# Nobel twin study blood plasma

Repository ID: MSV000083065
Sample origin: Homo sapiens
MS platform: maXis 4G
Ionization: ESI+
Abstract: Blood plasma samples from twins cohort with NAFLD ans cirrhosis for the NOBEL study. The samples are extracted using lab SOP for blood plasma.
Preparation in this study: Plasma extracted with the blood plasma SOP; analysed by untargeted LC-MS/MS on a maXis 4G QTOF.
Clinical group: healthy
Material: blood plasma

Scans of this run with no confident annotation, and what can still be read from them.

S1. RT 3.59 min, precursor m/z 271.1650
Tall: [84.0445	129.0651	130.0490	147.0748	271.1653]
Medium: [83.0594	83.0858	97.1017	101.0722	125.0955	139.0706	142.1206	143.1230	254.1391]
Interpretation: C13H23N2O4+; most likely C13H22N2O4 as [M+H]+. No structure assigned. Class: Carboxylic acids and derivatives.
Annotated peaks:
- 83.0594: C4H7N2+
- 83.0858: C6H11+
- 84.0445: C4H6NO+
- 97.1017: C7H13+
- 125.0955: C8H13O+
- 129.0651: C5H9N2O2+
- 130.0490: C5H8NO3+
- 139.0706: C3H11N2O4+
- 254.1391: C13H20NO4+ (NH3 lost)
- 271.1653: precursor

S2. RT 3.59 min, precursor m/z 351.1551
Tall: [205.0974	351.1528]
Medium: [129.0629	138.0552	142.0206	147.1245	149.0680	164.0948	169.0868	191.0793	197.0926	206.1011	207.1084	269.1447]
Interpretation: Best ion formula, uncertain: C17H23N2O6+. A better scan would help confirm this.

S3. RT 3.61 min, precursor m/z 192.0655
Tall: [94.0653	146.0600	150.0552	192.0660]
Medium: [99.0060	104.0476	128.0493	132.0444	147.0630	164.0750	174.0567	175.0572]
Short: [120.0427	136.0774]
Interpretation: Composition C10H10NO3+; not identified further. A better scan would help confirm this.
Possible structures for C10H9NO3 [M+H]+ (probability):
- (2-oxo-2,3-dihydro-1H-indol-3-yl)acetic acid, O=C(O)CC1C(O)=Nc2ccccc21, p=0.14
- other, p=0.86
Annotated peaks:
- 94.0653: C6H8N+ (C4H2O3 lost)
- 128.0493: C9H6N+ (CH2O2 + H2O lost)
- 132.0444: C8H6NO+ (C2H4O2 lost)
- 146.0600: C9H8NO+ (CH2O2 lost)
- 150.0552: C8H8NO2+ (C2H2O lost)
- 192.0660: precursor

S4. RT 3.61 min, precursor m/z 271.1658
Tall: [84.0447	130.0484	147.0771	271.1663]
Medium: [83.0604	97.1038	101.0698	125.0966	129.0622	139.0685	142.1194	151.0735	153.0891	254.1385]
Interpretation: Composition C13H23N2O4+; not identified further.

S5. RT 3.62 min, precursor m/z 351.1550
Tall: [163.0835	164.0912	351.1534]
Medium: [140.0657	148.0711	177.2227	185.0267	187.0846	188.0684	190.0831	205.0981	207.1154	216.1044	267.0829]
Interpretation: Best ion formula, uncertain: C17H23N2O6+. A better scan would help confirm this.

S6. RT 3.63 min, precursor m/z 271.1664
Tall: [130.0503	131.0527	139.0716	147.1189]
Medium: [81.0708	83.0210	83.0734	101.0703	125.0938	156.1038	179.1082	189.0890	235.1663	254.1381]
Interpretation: Best ion formula, uncertain: C13H23N2O4+. A better scan would help confirm this.

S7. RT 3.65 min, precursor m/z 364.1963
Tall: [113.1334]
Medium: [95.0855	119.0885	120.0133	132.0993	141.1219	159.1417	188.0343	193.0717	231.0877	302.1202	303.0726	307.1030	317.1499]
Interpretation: Low-mass fragments fit 95.0855 C7H11+.

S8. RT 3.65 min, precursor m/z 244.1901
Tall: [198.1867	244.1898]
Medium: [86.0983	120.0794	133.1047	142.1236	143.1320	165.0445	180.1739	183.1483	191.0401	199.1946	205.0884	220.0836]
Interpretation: Best ion formula, uncertain: C13H26NO3+.

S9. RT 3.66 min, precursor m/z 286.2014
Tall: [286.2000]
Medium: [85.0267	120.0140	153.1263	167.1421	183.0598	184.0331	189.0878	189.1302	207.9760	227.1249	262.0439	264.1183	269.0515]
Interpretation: Best ion formula, uncertain: C15H28NO4+. Some main peaks are unassigned, so the spectrum may be mixed.

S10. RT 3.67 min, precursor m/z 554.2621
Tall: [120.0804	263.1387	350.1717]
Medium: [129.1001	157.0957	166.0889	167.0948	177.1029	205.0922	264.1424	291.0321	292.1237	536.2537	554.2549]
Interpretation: Best ion formula, uncertain: C28H36N5O7+. A better scan would help confirm this.
Annotated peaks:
- 120.0804: C8H10N+
- 177.1029: C10H13N2O+
- 205.0922: C6H13N4O4+
- 263.1387: C14H19N2O3+
- 292.1237: C9H18N5O6+
- 554.2549: precursor

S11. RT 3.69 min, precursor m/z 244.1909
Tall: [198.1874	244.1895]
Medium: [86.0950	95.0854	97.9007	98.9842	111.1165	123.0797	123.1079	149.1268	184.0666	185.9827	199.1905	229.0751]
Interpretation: Composition C13H26NO3+; not identified further.

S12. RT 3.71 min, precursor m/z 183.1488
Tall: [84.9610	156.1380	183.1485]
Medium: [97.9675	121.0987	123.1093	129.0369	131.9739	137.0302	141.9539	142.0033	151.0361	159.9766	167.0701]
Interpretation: Composition C10H19N2O+; not identified further. A better scan would help confirm this. Some main peaks are unassigned, so the spectrum may be mixed.

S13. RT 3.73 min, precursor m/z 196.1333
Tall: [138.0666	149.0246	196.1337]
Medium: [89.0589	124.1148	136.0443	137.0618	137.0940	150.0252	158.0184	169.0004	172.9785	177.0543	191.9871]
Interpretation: Best ion formula, uncertain: C11H18NO2+. Some main peaks are unassigned, so the spectrum may be mixed.

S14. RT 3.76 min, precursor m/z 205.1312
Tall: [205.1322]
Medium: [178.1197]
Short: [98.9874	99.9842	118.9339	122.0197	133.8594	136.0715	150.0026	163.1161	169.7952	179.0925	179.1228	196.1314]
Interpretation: Composition C10H18N2NaO+; not identified further. A better scan would help confirm this.
Annotated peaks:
- 178.1197: C9H17NNaO+ (HCN lost)
- 205.1322: precursor

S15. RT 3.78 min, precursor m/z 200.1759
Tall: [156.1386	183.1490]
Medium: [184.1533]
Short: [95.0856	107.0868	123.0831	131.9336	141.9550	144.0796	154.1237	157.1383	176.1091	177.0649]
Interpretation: Composition C10H22N3O+; not identified further. A better scan would help confirm this.
Possible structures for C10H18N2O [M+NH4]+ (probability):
- N-(1-cyano-2-methylpropyl)-2,2-dimethylpropanamide, CC(C)C(C#N)NC(=O)C(C)(C)C, p=0.09
- N-(2-cyanobutan-2-yl)-2,2-dimethylpropanamide, CCC(C)(C#N)NC(=O)C(C)(C)C, p=0.09
- N-(1-cyanobutyl)-2,2-dimethylpropanamide, CCCC(C#N)NC(=O)C(C)(C)C, p=0.05
- N-(1-cyano-2-methylpropyl)-3-methylbutanamide, CC(C)CC(=O)NC(C#N)C(C)C, p=0.04
- other, p=0.73
Annotated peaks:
- 156.1386: C9H18NO+ (CH4N2 lost)
- 183.1490: C10H19N2O+ (NH3 lost)

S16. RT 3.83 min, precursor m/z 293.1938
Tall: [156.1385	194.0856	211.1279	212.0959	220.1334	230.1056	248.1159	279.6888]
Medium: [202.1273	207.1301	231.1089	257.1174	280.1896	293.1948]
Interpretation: Low-mass fragments fit 156.1385 C9H18NO+.

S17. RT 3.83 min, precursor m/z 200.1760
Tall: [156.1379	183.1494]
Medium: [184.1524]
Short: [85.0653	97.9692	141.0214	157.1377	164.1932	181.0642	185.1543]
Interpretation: Composition C10H22N3O+; not identified further. A better scan would help confirm this.
Possible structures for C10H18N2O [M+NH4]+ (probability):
- N-(1-cyano-2-methylpropyl)-2,2-dimethylpropanamide, CC(C)C(C#N)NC(=O)C(C)(C)C, p=0.09
- N-(2-cyanobutan-2-yl)-2,2-dimethylpropanamide, CCC(C)(C#N)NC(=O)C(C)(C)C, p=0.09
- N-(1-cyanobutyl)-2,2-dimethylpropanamide, CCCC(C#N)NC(=O)C(C)(C)C, p=0.05
- N-(1-cyano-2-methylpropyl)-3-methylbutanamide, CC(C)CC(=O)NC(C#N)C(C)C, p=0.04
- other, p=0.73
Annotated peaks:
- 85.0653: C5H9O+
- 156.1379: C9H18NO+ (CH4N2 lost)
- 183.1494: C10H19N2O+ (NH3 lost)

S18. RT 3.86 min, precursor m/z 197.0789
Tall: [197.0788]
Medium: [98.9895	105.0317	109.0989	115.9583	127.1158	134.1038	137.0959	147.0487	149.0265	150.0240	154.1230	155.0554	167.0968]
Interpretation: Best ion formula, uncertain: C8H14NaO4+. This ion alone may not settle the call.

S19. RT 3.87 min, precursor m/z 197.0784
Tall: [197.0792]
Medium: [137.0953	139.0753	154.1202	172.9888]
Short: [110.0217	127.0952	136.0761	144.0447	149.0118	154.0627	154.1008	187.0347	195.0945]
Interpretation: Composition C8H14NaO4+; not identified further. This ion alone may not settle the call.

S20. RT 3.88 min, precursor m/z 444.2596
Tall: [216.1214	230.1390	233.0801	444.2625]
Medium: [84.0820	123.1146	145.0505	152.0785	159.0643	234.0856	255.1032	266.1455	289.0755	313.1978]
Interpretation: Low-mass fragments fit 145.0505 C7H5N4+.

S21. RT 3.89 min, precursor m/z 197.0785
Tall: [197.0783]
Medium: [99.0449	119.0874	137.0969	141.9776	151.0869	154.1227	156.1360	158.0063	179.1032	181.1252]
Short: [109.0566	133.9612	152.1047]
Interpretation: Composition C8H14NaO4+; not identified further. This ion alone may not settle the call.

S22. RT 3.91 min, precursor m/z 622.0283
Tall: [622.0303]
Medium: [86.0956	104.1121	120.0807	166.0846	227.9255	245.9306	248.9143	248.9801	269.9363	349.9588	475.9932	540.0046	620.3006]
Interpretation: Low-mass fragments fit 120.0807 C8H10N+. Commonly read as 120.0807 (phenylalanine immonium), though other structures fit.

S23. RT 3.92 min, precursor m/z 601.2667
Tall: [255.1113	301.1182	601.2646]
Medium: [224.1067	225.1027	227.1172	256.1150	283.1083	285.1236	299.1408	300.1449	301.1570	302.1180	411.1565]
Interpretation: C33H37N4O7+; most likely C33H36N4O7 as [M+H]+. No structure assigned. Class: Tetrapyrroles and derivatives.
Annotated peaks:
- 224.1067: C15H14NO+
- 225.1027: C14H13N2O+
- 227.1172: C14H15N2O+
- 283.1083: C16H15N2O3+
- 285.1236: C16H17N2O3+
- 299.1408: C20H17N3+•
- 300.1449: C14H22NO6+
- 301.1182: C16H17N2O4+
- 301.1570: C20H19N3+•
- 302.1180: C20H16NO2+
- 411.1565: C25H21N3O3+•
- 601.2646: precursor

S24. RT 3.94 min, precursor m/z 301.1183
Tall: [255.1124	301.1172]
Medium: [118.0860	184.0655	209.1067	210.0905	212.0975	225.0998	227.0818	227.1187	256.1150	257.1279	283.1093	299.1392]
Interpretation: C16H17N2O4+; most likely C16H16N2O4 as [M+H]+. No structure assigned.
Annotated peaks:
- 209.1067: C14H13N2+ (C2H4O4 lost)
- 210.0905: C14H12NO+ (C2H5NO3 lost)
- 227.0818: C13H11N2O2+ (C3H6O2 lost)
- 255.1124: C15H15N2O2+ (CH2O2 lost)
- 257.1279: C15H17N2O2+ (CO2 lost)
- 301.1172: precursor

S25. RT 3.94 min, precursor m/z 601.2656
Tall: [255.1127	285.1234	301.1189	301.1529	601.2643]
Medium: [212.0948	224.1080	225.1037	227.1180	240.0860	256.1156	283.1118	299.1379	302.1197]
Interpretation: C33H37N4O7+; most likely C33H36N4O7 as [M+H]+. No structure assigned. Class: Tetrapyrroles and derivatives.
Annotated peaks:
- 212.0948: C13H12N2O+•
- 227.1180: C14H15N2O+
- 240.0860: C11H14NO5+
- 255.1127: C15H15N2O2+
- 283.1118: C21H15O+
- 285.1234: C16H17N2O3+
- 299.1379: C17H19N2O3+
- 301.1189: C16H17N2O4+
- 601.2643: precursor

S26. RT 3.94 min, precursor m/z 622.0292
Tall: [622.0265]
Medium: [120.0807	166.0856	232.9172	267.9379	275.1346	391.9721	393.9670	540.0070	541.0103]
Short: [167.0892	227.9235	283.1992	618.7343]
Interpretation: Low-mass fragments fit 120.0807 C8H10N+. Commonly read as 120.0807 (phenylalanine immonium), though other structures fit.

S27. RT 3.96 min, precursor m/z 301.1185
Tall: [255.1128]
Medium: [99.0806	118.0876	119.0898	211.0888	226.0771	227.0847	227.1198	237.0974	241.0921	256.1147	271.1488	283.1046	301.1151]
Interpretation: Composition C16H17N2O4+; not identified further.

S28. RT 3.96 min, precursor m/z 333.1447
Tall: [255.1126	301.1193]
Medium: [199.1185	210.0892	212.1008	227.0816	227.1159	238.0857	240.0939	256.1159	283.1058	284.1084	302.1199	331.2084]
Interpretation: Best ion formula, uncertain: C17H21N2O5+. A better scan would help confirm this.

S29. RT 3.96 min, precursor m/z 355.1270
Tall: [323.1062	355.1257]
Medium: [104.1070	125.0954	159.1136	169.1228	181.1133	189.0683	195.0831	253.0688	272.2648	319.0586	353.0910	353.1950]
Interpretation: Best ion formula, uncertain: C17H20N2NaO5+. A better scan would help confirm this.
